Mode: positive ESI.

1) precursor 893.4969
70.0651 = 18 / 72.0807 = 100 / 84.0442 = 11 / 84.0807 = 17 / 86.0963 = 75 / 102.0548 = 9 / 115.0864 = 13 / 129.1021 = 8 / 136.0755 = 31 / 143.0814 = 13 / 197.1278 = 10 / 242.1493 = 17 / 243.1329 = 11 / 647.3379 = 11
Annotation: By mass alone: 143.0814 C6H11N2O2+, 136.0755 C8H10NO+, 129.1021 C6H13N2O+, 115.0864 C5H11N2O+, 102.0548 C4H8NO2+, 86.0963 C5H12N+, 84.0807 C5H10N+, 84.0442 C4H6NO+, 72.0807 C4H10N+, 70.0651 C4H8N+. Commonly read as 136.0755 (tyrosine immonium), 86.0963 (leucine or isoleucine immonium), 84.0807 (lysine or pipecolate immonium), though other structures fit. It comes off at 285 s.

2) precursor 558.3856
70.0651 = 17 "C4H8N+" / 72.0807 = 28 "C4H10N+" / 74.0600 = 8 "C3H8NO+" / 86.0963 = 100 "C5H12N+" / 187.1443 = 12 "C9H19N2O2+" / 199.1801 = 19 "C11H23N2O+" / 201.1233 = 6 "C9H17N2O3+" / 215.1384 = 8 "C10H19N2O3+" / 227.1749 = 21 "C12H23N2O2+" / 229.1547 = 4 "C11H21N2O3+" / 233.1489 = 8 "C10H21N2O4+" / 314.2069 = 4 "C15H28N3O4+" / 326.2414 = 8 / 427.2904 = 5 "C21H39N4O5+ (loss of C6H13NO2)"
Annotation: Tentatively CCC(C)C(NC(=O)C(N)CC(C)C)C(=O)NC(CO)C(=O)NC(CC(C)C)C(=O)NC(CC(C)C)C(=O)O or a related isomer (C27H51N5O7, [M+H]+). It comes off at 285 s.

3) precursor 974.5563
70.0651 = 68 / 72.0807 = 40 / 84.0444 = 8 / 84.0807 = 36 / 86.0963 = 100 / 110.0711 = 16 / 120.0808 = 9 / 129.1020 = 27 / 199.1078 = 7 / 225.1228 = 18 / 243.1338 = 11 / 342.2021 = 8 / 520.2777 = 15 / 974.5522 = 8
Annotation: By mass alone: 129.1020 C6H13N2O+, 120.0808 C8H10N+, 110.0711 C5H8N3+, 86.0963 C5H12N+, 84.0807 C5H10N+, 84.0444 C4H6NO+, 72.0807 C4H10N+, 70.0651 C4H8N+. Commonly read as 110.0711 (histidine immonium), 86.0963 (leucine or isoleucine immonium), 84.0807 (lysine or pipecolate immonium), though other structures fit. It comes off at 285 s.

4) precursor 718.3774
70.0651 = 100 "C4H8N+" / 72.0807 = 39 "C4H10N+" / 86.0962 = 13 "C5H12N+" / 87.0552 = 37 "C3H7N2O+" / 114.0913 = 24 "C6H12NO+" / 142.0861 = 14 "C7H12NO2+" / 171.1125 = 12 "C8H15N2O2+" / 181.0969 = 26 "C9H13N2O2+" / 195.0764 = 11 "C9H11N2O3+" / 256.1285 = 10 "C11H18N3O4+" / 295.1395 = 13 / 436.2183 = 42 / 463.2540 = 10 / 535.2864 = 27 "C25H39N6O7+ (loss of C9H13NO3)"
Annotation: C34H52N7O10+; most likely C34H51N7O10 as [M+H]+. No structure assigned. It comes off at 285 s.
Possible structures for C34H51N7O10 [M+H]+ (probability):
CC(=O)NC(C(=O)NC(CC(N)=O)C(=O)N1CCCC1C(=O)NC(C(=O)NC(C(=O)NC(Cc1ccccc1)C(=O)O)C(C)C)C(C)O)C(C)C (in silico): 18%
not listed: 82%

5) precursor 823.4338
70.0651 = 100 "C4H8N+" / 72.0807 = 56 "C4H10N+" / 86.0963 = 9 "C5H12N+" / 120.0807 = 27 "C8H10N+" / 169.0972 = 6 "C8H13N2O2+" / 171.1127 = 12 "C8H15N2O2+" / 181.0969 = 41 "C9H13N2O2+" / 199.1073 = 11 "C9H15N2O3+" / 214.1180 = 13 "C9H16N3O3+" / 280.1650 = 13 "C14H22N3O3+" / 394.2076 = 16 / 493.2762 = 21 / 511.2856 = 8 "C23H39N6O7+" / 610.3259 = 12 "C37H44N3O5+"
Annotation: C41H59N8O10+; most likely C41H58N8O10 as [M+H]+. No structure assigned. It comes off at 286 s.

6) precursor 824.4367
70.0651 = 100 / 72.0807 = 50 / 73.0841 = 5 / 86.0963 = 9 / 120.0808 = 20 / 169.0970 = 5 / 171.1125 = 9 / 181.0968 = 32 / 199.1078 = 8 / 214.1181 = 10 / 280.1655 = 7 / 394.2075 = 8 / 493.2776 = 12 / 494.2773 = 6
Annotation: C41H59N8O10+; most likely C41H58N8O10 as [M+H]+. No structure assigned. The selected precursor is its M+1 isotope peak. It comes off at 287 s.

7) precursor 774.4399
70.0651 = 98 "C4H8N+" / 72.0807 = 39 "C4H10N+" / 84.0443 = 9 "C4H6NO+" / 84.0807 = 7 "C5H10N+" / 86.0964 = 54 "C5H12N+" / 120.0807 = 100 "C8H10N+" / 159.1125 = 8 "C7H15N2O2+" / 187.0710 = 7 "C7H11N2O4+" / 188.1436 = 8 "C13H18N+" / 219.1489 = 20 "C13H19N2O+" / 229.1542 = 28 "C11H21N2O3+" / 447.2227 = 10 / 518.2969 = 15 / 546.2934 = 18
Annotation: C38H60N7O10+; most likely C38H59N7O10 as [M+H]+. No structure assigned. It comes off at 287 s.

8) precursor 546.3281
69.0699 = 3 / 70.0651 = 100 "C4H8N+" / 86.0963 = 40 "C5H12N+" / 120.0806 = 6 "C8H10N+" / 159.0909 = 1 / 171.1129 = 1 / 229.1547 = 4 / 263.1385 = 60 "C14H19N2O3+" / 284.1966 = 1 / 318.1785 = 1
Annotation: Ion formula probably C28H44N5O6+. Likely class: Polypeptides. It comes off at 287 s.

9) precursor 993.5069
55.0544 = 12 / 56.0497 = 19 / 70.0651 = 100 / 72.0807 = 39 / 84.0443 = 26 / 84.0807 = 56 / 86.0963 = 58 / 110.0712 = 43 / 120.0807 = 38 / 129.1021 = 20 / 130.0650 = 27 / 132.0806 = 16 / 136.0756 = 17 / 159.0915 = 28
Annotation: By mass alone: 159.0915 C10H11N2+, 136.0756 C8H10NO+, 132.0806 C9H10N+, 130.0650 C9H8N+, 129.1021 C6H13N2O+, 120.0807 C8H10N+, 110.0712 C5H8N3+, 86.0963 C5H12N+, 84.0807 C5H10N+, 84.0443 C4H6NO+, 72.0807 C4H10N+, 70.0651 C4H8N+, 56.0497 C3H6N+, 55.0544 C4H7+. Commonly read as 159.0915 (tryptophan immonium), 136.0756 (tyrosine immonium), 130.0650 (indole methylene), though other structures fit. It comes off at 288 s.

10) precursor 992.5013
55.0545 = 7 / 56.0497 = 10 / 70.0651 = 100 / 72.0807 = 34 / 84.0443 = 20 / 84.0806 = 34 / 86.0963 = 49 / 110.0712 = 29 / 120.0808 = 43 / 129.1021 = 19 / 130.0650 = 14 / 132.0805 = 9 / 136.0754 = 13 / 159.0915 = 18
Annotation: By mass alone: 159.0915 C10H11N2+, 136.0754 C8H10NO+, 132.0805 C9H10N+, 130.0650 C9H8N+, 129.1021 C6H13N2O+, 120.0808 C8H10N+, 110.0712 C5H8N3+, 86.0963 C5H12N+, 84.0806 C5H10N+, 84.0443 C4H6NO+, 72.0807 C4H10N+, 70.0651 C4H8N+, 56.0497 C3H6N+, 55.0545 C4H7+. Commonly read as 159.0915 (tryptophan immonium), 120.0808 (phenylalanine immonium), 110.0712 (histidine immonium), though other structures fit. It comes off at 289 s.

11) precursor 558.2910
70.0651 = 100 "C4H8N+" / 72.0806 = 12 "C4H10N+" / 74.0601 = 4 / 84.0443 = 3 / 86.0963 = 27 "C5H12N+" / 101.0709 = 3 / 120.0811 = 6 "C8H10N+" / 183.1494 = 6 "C10H19N2O+" / 187.1440 = 18 "C9H19N2O2+" / 213.1594 = 3 / 215.1388 = 15 "C10H19N2O3+" / 229.1543 = 63 "C11H21N2O3+" / 300.1920 = 4 "C14H26N3O4+" / 314.2067 = 11 "C15H28N3O4+"
Annotation: C28H40N5O7+; most likely C28H39N5O7 as [M+H]+. No structure assigned. It comes off at 289 s.
Possible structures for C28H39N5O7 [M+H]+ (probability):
CCC(C)C(NC(=O)C1CCCN1C(=O)C(C)NC(=O)C(Cc1ccccc1)NC(=O)C1CCC(=O)N1)C(=O)O (in silico): 12%
CC(C)CC(NC(=O)C1CCCN1C(=O)C(C)NC(=O)C(Cc1ccccc1)NC(=O)C1CCC(=O)N1)C(=O)O (in silico): 5%
not listed: 83%

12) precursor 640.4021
70.0651 = 95 "C4H8N+" / 84.0442 = 20 "C4H6NO+" / 86.0963 = 100 "C5H12N+" / 120.0807 = 28 "C8H10N+" / 140.0818 = 15 "C6H10N3O+" / 141.0659 = 17 "C6H9N2O2+" / 158.0928 = 14 "C6H12N3O2+" / 168.0765 = 29 "C7H10N3O2+" / 186.0869 = 22 "C7H12N3O3+" / 229.1542 = 39 "C11H21N2O3+" / 282.1435 = 19 / 299.1705 = 49 / 384.2583 = 12 "C17H38NO8+" / 412.2552 = 40 "C19H34N5O5+"
Annotation: C30H54N7O8+; most likely C30H53N7O8 as [M+H]+. No structure assigned. It comes off at 290 s.

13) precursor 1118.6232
70.0651 = 84 "C4H8N+" / 72.0807 = 43 "C4H10N+" / 86.0963 = 100 "C5H12N+" / 125.0708 = 25 "C6H9N2O+" / 130.0650 = 13 "C9H8N+" / 136.0756 = 32 "C8H10NO+" / 147.0762 = 9 "C5H11N2O3+" / 159.0916 = 25 "C10H11N2+" / 199.1802 = 30 "C11H23N2O+" / 227.1750 = 29 "C12H23N2O2+" / 256.1447 = 12 "C15H18N3O+" / 284.1387 = 11 "C16H18N3O2+" / 531.2554 = 47 / 694.3155 = 10
Annotation: C56H84N11O13+; most likely C56H83N11O13 as [M+H]+. No structure assigned. Likely class: Polypeptides. It comes off at 290 s.
Possible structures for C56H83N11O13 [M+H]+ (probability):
CC(C)CC(N)C(=O)NC(CC(C)C)C(=O)NC(C(=O)NC(C(=O)NC(Cc1ccc(O)cc1)C(=O)N1CCCC1C(=O)NC(Cc1c[nH]c2ccccc12)C(=O)NC(C(=O)NC(CCC(N)=O)C(=O)O)C(C)O)C(C)C)C(C)C (in silico): 16%
not listed: 84%

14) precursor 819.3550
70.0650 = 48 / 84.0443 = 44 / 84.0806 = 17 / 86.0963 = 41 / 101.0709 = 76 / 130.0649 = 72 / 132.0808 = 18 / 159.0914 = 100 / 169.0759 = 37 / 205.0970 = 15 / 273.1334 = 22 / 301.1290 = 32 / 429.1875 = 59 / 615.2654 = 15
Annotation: By mass alone: 159.0914 C10H11N2+, 132.0808 C9H10N+, 130.0649 C9H8N+, 101.0709 C4H9N2O+, 86.0963 C5H12N+, 84.0806 C5H10N+, 84.0443 C4H6NO+, 70.0650 C4H8N+. Commonly read as 159.0914 (tryptophan immonium), 130.0649 (indole methylene), 86.0963 (leucine or isoleucine immonium), though other structures fit. It comes off at 291 s.

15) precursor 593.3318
86.0961 = 16 "C5H12N+" / 120.0810 = 6 "C8H10N+" / 136.0757 = 6 "C8H10NO+" / 164.0705 = 10 "C9H10NO2+" / 211.1226 = 12 "C14H15N2+" / 212.1300 = 7 / 225.1384 = 9 "C15H17N2+" / 271.1438 = 9 "C16H19N2O2+" / 285.1594 = 34 "C17H21N2O2+" / 343.1642 = 54 "C19H23N2O4+" / 344.1718 = 100 "C19H24N2O4+•" / 468.2484 = 16 "C26H34N3O5+ (loss of C7H11NO)" / 469.2555 = 10 / 593.3315 = 77 "precursor"
Annotation: C33H45N4O6+; most likely C33H44N4O6 as [M+H]+. No structure assigned. Likely class: Tetrapyrroles and derivatives. It comes off at 291 s.
Possible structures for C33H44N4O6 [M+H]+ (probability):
CCC1=C(C)C(CC2=NC(=Cc3[nH]c(CC4NC(=O)C(C)C4CC)c(C)c3CCC(=O)O)C(CCC(=O)O)=C2C)NC1=O (in silico): 17%
not listed: 83%

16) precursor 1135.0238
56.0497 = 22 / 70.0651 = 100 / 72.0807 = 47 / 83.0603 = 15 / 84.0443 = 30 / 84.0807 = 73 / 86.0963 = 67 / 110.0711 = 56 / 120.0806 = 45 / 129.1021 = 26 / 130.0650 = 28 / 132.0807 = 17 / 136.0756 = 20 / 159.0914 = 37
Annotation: By mass alone: 159.0914 C10H11N2+, 136.0756 C8H10NO+, 132.0807 C9H10N+, 130.0650 C9H8N+, 129.1021 C6H13N2O+, 120.0806 C8H10N+, 110.0711 C5H8N3+, 86.0963 C5H12N+, 84.0807 C5H10N+, 84.0443 C4H6NO+, 83.0603 C4H7N2+, 72.0807 C4H10N+, 70.0651 C4H8N+, 56.0497 C3H6N+. Commonly read as 159.0914 (tryptophan immonium), 136.0756 (tyrosine immonium), 130.0650 (indole methylene), though other structures fit. It comes off at 292 s.

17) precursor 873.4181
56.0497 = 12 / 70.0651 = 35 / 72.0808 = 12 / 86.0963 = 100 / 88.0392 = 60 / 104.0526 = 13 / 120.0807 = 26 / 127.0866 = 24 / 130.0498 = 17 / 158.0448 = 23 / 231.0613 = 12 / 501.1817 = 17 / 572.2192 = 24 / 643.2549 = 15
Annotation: By mass alone: 158.0448 C6H8NO4+, 130.0498 C5H8NO3+, 127.0866 C6H11N2O+, 120.0807 C8H10N+, 88.0392 C3H6NO2+, 86.0963 C5H12N+, 72.0808 C4H10N+, 70.0651 C4H8N+, 56.0497 C3H6N+. Commonly read as 120.0807 (phenylalanine immonium), 86.0963 (leucine or isoleucine immonium), 70.0651 (proline immonium), though other structures fit. It comes off at 292 s.

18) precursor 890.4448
70.0651 = 41 "C4H8N+" / 72.0806 = 14 "C4H10N+" / 84.0807 = 14 "C5H10N+" / 86.0963 = 100 "C5H12N+" / 88.0391 = 67 "C3H6NO2+" / 110.0712 = 11 "C5H8N3+" / 120.0806 = 11 "C8H10N+" / 130.0498 = 24 "C5H8NO3+" / 158.0446 = 25 "C6H8NO4+" / 231.0600 = 17 "C8H11N2O6+" / 388.0987 = 14 / 501.1817 = 17 / 572.2181 = 32 / 643.2551 = 26 "C26H39N6O13+"
Annotation: Ion formula probably C37H64N9O16+. It comes off at 292 s.

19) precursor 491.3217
55.0544 = 5 "C4H7+" / 70.0651 = 7 "C4H8N+" / 72.0807 = 51 "C4H10N+" / 86.0963 = 100 "C5H12N+" / 120.0806 = 64 "C8H10N+" / 166.0860 = 4 "C9H12NO2+" / 185.1644 = 19 "C10H21N2O+" / 213.1594 = 27 "C11H21N2O2+" / 219.1501 = 10 / 245.1864 = 13 "C12H25N2O3+" / 247.1445 = 15 "C14H19N2O2+" / 279.1695 = 32 "C15H23N2O3+" / 326.2427 = 5 "C17H32N3O3+ (loss of C9H11NO2)" / 360.2283 = 4
Annotation: Tentatively CC(C)CC(N)C(=O)NC(CC(C)C)C(=O)NC(C(=O)NC(Cc1ccccc1)C(=O)O)C(C)C or a related isomer (C26H42N4O5, [M+H]+). Likely class: Polypeptides. It comes off at 292 s.

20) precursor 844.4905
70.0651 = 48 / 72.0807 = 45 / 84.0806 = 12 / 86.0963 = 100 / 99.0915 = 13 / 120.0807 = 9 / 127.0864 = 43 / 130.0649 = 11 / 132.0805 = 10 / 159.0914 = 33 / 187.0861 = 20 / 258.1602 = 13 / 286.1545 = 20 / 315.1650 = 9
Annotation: By mass alone: 159.0914 C10H11N2+, 132.0805 C9H10N+, 130.0649 C9H8N+, 127.0864 C6H11N2O+, 120.0807 C8H10N+, 99.0915 C5H11N2+, 86.0963 C5H12N+, 84.0806 C5H10N+, 72.0807 C4H10N+, 70.0651 C4H8N+. Commonly read as 159.0914 (tryptophan immonium), 86.0963 (leucine or isoleucine immonium), 70.0651 (proline immonium), though other structures fit. It comes off at 293 s.

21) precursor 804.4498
70.0651 = 75 "C4H8N+" / 72.0807 = 40 "C4H10N+" / 84.0443 = 16 "C4H6NO+" / 84.0807 = 17 "C5H10N+" / 86.0963 = 58 "C5H12N+" / 87.0550 = 10 "C3H7N2O+" / 102.0547 = 19 "C4H8NO2+" / 120.0808 = 21 "C8H10N+" / 159.1126 = 100 "C7H15N2O2+" / 187.1075 = 44 "C8H15N2O3+" / 263.1385 = 22 "C14H19N2O3+" / 316.1490 = 22 "C13H22N3O6+" / 429.2331 = 52 / 542.3176 = 16 "C25H44N5O8+"
Annotation: Ion formula probably C39H62N7O11+. It comes off at 295 s.
Possible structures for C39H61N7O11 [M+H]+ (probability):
CCC(C)C(NC(=O)C(CCC(=O)O)NC(=O)C(NC(=O)C(N)CO)C(C)C)C(=O)NC(C(=O)N1CCCC1C(=O)NC(Cc1ccccc1)C(=O)O)C(C)CC (in silico): 12%
not listed: 88%

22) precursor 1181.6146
70.0651 = 100 "C4H8N+" / 72.0806 = 18 "C4H10N+" / 84.0807 = 11 "C5H10N+" / 86.0962 = 13 "C5H12N+" / 91.0612 = 7 / 110.0710 = 6 "C5H8N3+" / 120.0807 = 11 "C8H10N+" / 127.0862 = 5 "C6H11N2O+" / 155.0811 = 9 "C7H11N2O2+" / 169.1333 = 6 "C9H17N2O+" / 217.1319 = 7 / 229.1538 = 8 "C11H21N2O3+" / 242.1134 = 5 "C10H16N3O4+" / 714.3782 = 6
Annotation: Ion formula probably C56H85N12O16+. Likely class: Polypeptides. It comes off at 295 s.

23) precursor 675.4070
70.0652 = 35 "C4H8N+" / 72.0808 = 14 "C4H10N+" / 86.0963 = 100 "C5H12N+" / 87.0552 = 10 "C3H7N2O+" / 116.0704 = 11 "C5H10NO2+" / 120.0806 = 49 "C8H10N+" / 128.1073 = 8 "C7H14NO+" / 173.1283 = 64 "C8H17N2O2+" / 201.1236 = 32 "C9H17N2O3+" / 229.1540 = 10 "C11H21N2O3+" / 314.2051 = 13 "C13H26N6O3+•" / 461.2755 = 15 "C24H37N4O5+" / 542.3292 = 9 / 560.3488 = 16
Annotation: Ion formula probably C34H55N6O8+. It comes off at 295 s.
Possible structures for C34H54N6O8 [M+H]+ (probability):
CCC(C)C(NC(=O)C(N)CO)C(=O)NC(CC(C)C)C(=O)NC(C(=O)NC(Cc1ccccc1)C(=O)N1CCCC1C(=O)O)C(C)C (in silico): 11%
not listed: 89%

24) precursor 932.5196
56.0497 = 12 / 70.0651 = 78 / 72.0806 = 41 / 74.0598 = 11 / 84.0442 = 29 / 84.0807 = 51 / 86.0963 = 100 / 91.0542 = 9 "C7H7+" / 91.0620 = 17 / 110.0711 = 11 / 120.0806 = 27 / 129.1021 = 33 / 136.0756 = 20 / 159.0916 = 57
Annotation: Ion formula probably C46H78NO18+. This ion alone may not settle the call. It comes off at 296 s.

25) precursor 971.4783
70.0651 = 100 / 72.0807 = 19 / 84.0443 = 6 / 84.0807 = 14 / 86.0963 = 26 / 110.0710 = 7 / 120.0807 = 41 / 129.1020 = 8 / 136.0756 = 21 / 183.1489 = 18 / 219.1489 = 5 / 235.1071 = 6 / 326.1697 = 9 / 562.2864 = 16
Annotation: By mass alone: 136.0756 C8H10NO+, 129.1020 C6H13N2O+, 120.0807 C8H10N+, 110.0710 C5H8N3+, 86.0963 C5H12N+, 84.0807 C5H10N+, 84.0443 C4H6NO+, 72.0807 C4H10N+, 70.0651 C4H8N+. Commonly read as 136.0756 (tyrosine immonium), 120.0807 (phenylalanine immonium), 86.0963 (leucine or isoleucine immonium), though other structures fit. It comes off at 296 s.

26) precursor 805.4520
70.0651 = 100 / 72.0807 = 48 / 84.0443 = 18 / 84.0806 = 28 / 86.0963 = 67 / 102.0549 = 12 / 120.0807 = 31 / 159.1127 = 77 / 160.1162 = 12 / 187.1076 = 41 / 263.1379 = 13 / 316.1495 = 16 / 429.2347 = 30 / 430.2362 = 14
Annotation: By mass alone: 159.1127 C7H15N2O2+, 120.0807 C8H10N+, 102.0549 C4H8NO2+, 86.0963 C5H12N+, 84.0806 C5H10N+, 84.0443 C4H6NO+, 72.0807 C4H10N+, 70.0651 C4H8N+. Commonly read as 120.0807 (phenylalanine immonium), 86.0963 (leucine or isoleucine immonium), 84.0806 (lysine or pipecolate immonium), though other structures fit. It comes off at 296 s.

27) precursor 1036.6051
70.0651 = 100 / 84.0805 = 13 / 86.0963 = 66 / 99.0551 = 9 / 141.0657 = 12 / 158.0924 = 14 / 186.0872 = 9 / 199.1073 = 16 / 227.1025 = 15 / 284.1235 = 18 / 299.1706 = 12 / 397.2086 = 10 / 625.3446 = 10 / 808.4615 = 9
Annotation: By mass alone: 158.0924 C6H12N3O2+, 141.0657 C6H9N2O2+, 99.0551 C4H7N2O+, 86.0963 C5H12N+, 84.0805 C5H10N+, 70.0651 C4H8N+. Commonly read as 86.0963 (leucine or isoleucine immonium), 70.0651 (proline immonium), though other structures fit. It comes off at 297 s.

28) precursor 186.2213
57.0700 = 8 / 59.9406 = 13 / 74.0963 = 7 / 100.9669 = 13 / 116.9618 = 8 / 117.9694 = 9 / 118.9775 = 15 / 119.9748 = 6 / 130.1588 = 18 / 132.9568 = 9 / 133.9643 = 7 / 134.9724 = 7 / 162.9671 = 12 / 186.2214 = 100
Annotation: Composition C12H28N+; not identified further. It comes off at 298 s.

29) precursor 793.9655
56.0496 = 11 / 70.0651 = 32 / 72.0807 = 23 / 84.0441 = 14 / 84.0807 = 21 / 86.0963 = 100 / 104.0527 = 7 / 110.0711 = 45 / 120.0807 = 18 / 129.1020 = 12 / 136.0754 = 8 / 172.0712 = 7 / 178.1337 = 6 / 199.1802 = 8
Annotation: By mass alone: 172.0712 C6H10N3O3+, 136.0754 C8H10NO+, 129.1020 C6H13N2O+, 120.0807 C8H10N+, 110.0711 C5H8N3+, 86.0963 C5H12N+, 84.0807 C5H10N+, 84.0441 C4H6NO+, 72.0807 C4H10N+, 70.0651 C4H8N+, 56.0496 C3H6N+. Commonly read as 120.0807 (phenylalanine immonium), 110.0711 (histidine immonium), 86.0963 (leucine or isoleucine immonium), though other structures fit. It comes off at 298 s.

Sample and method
Sample origin: Mus musculus
Acquired on: Q Exactive
Extract: 70% methanol
Genotype: wild type
Material: duodenum
Study: BAAT knockout mouse metabolome
Keywords: Mouse, bile acid, BAAT
